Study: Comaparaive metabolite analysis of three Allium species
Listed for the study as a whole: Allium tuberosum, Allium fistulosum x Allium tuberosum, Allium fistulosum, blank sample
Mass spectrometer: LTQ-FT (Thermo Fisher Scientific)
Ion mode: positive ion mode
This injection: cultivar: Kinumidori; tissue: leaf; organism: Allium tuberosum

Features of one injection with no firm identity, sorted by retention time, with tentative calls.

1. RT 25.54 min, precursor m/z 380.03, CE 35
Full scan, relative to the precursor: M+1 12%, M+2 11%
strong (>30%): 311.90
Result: Reads as inorganic or metal-containing ion. A better scan would help confirm this. (p = 0.78)

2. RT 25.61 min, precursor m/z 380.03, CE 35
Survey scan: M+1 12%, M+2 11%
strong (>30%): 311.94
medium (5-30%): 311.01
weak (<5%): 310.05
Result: Reads as inorganic or metal-containing ion. A better scan would help confirm this. (p = 0.78)

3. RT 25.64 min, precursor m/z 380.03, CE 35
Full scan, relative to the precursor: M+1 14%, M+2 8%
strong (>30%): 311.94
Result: Reads as inorganic or metal-containing ion. A better scan would help confirm this. (p = 0.78)

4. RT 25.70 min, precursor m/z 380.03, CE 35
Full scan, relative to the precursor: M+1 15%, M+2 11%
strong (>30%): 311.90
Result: Reads as inorganic or metal-containing ion. A better scan would help confirm this. (p = 0.78)

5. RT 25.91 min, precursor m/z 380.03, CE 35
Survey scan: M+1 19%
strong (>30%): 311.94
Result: Reads as inorganic or metal-containing ion. A better scan would help confirm this. (p = 0.78)

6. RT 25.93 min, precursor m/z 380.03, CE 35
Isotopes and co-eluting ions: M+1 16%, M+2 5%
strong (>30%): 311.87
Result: Reads as inorganic or metal-containing ion. A better scan would help confirm this. (p = 0.78)

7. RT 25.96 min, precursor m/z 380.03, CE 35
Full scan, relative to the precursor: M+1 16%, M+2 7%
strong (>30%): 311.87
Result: Reads as inorganic or metal-containing ion. A better scan would help confirm this. (p = 0.78)

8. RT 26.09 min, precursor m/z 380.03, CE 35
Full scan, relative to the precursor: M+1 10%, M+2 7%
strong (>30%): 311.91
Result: Reads as inorganic or metal-containing ion. A better scan would help confirm this. (p = 0.78)

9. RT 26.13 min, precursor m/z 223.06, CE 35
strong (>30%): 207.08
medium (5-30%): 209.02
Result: Reads as siloxane background ion. A better scan would help confirm this. (p = 0.93)

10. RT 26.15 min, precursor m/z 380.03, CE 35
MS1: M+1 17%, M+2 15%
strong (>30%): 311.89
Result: Reads as inorganic or metal-containing ion. A better scan would help confirm this. (p = 0.78)

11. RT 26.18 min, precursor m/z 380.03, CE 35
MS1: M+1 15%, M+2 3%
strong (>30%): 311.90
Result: Reads as inorganic or metal-containing ion. A better scan would help confirm this. (p = 0.78)

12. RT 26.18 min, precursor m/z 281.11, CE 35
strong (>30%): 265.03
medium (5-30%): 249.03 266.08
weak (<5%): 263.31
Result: Ion formula probably C17H17N2S+. A better scan would help confirm this.

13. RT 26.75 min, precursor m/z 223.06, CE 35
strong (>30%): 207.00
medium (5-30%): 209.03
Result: Reads as siloxane background ion. A better scan would help confirm this. (p = 0.93) The spectrum may be mixed.

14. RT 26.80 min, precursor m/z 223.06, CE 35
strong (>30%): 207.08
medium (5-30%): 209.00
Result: Reads as siloxane background ion. A better scan would help confirm this. (p = 0.93) The spectrum may be mixed.

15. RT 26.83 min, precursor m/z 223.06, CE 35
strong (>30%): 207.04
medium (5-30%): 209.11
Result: Reads as siloxane background ion. A better scan would help confirm this. (p = 0.93)

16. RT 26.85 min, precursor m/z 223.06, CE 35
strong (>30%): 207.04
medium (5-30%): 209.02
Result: Reads as siloxane background ion. (p = 0.95)

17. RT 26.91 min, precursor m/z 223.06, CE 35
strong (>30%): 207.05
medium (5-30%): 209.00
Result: Reads as siloxane background ion. A better scan would help confirm this. (p = 0.93)

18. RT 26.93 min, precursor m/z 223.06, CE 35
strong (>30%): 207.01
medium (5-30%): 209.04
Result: Reads as siloxane background ion. A better scan would help confirm this. (p = 0.93)

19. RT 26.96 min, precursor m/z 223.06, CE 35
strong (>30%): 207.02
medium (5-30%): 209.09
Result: Reads as siloxane background ion. A better scan would help confirm this. (p = 0.93)
